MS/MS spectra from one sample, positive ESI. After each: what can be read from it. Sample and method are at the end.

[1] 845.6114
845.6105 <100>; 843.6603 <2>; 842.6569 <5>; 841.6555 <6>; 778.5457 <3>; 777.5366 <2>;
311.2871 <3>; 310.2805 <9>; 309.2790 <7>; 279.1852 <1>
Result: Best ion formula, uncertain: C48H86NaO10+. Another ion of the same compound would help confirm this. It comes off at 12.2 min.

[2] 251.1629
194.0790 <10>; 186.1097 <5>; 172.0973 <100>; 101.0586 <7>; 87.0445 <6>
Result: Small ions: 87.0445 C4H7O2+. Formula: undetermined. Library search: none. It comes off at 12.4 min.

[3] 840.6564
840.6541 <41> (C48H90NO10+ precursor); 751.5173 <4>; 311.2841 <4>; 310.2832 <20>; 309.2788 <100> (C20H37O2+); 277.2175 <10> (C18H29O2+);
233.1901 <7> (C16H25O+); 165.0908 <4> (C10H13O2+); 148.0828 <4>; 121.0632 <4>
Result: Ion C48H90NO10+, likely [M+NH4]+ of C48H86O10; structure open. It comes off at 12.2 min.
Ranked candidates for C48H86O10 [M+NH4]+: CCCCCCCCC=CCCCCCCCC(=O)OCCOCCOCCOCCOCCOCCOCCOCCOc1ccc(CCCCCCCC)cc1 (in silico): 0.22 | other: 0.78

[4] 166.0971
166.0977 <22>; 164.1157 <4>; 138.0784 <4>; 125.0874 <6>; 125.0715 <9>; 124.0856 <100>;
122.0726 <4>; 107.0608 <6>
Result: Best ion formula, uncertain: C8H12N3O+. A better scan would help confirm this. It comes off at 12.3 min.

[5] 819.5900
819.5930 <100> (C46H84NaO10+ precursor); 817.5920 <6>; 815.6533 <7>; 754.5356 <6>; 753.5393 <8>; 752.5305 <36>;
751.5299 <54> (C41H76NaO10+ (C5H8 lost)); 497.3058 <7> (C25H46NaO8+); 284.2669 <6>; 283.2640 <11> (C18H35O2+)
Result: Best ion formula, uncertain: C46H84NaO10+. Another ion of the same compound would help confirm this. It comes off at 12.2 min.

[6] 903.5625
903.5610 <100> (C55H75N4O7+ precursor); 626.2649 <13>; 625.2654 <32> (C35H37N4O7+); 581.2765 <14> (C34H37N4O5+); 575.2655 <18> (C35H35N4O4+); 566.2469 <15>;
565.2446 <31> (C33H33N4O5+); 538.2579 <45>; 537.2499 <23> (C32H33N4O4+); 503.2412 <15>
Result: Best ion formula, uncertain: C55H75N4O7+. A better scan would help confirm this. It comes off at 12.3 min.
Ranked candidates for C55H74N4O7 [M+H]+: C=Cc1c(C)c2cc3nc(c4c5nc(cc6[nH]c(cc1[nH]2)c(C)c6CC)C(C)=C5C(=O)OC4(O)C(=O)OC)C(CCC(=O)OCC=C(C)CCCC(C)CCCC(C)CCCC(C)C)C3C: 0.14 | other: 0.86

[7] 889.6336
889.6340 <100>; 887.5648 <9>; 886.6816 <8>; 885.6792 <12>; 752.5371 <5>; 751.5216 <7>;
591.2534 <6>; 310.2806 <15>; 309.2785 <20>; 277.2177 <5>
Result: Best ion formula, uncertain: C50H90NaO11+. Another ion of the same compound would help confirm this. It comes off at 12.2 min.

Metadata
Organism or sample type: Cyanobacteria
Instrument: maXis
Project: Cyanobacteria Plate 32 33 34
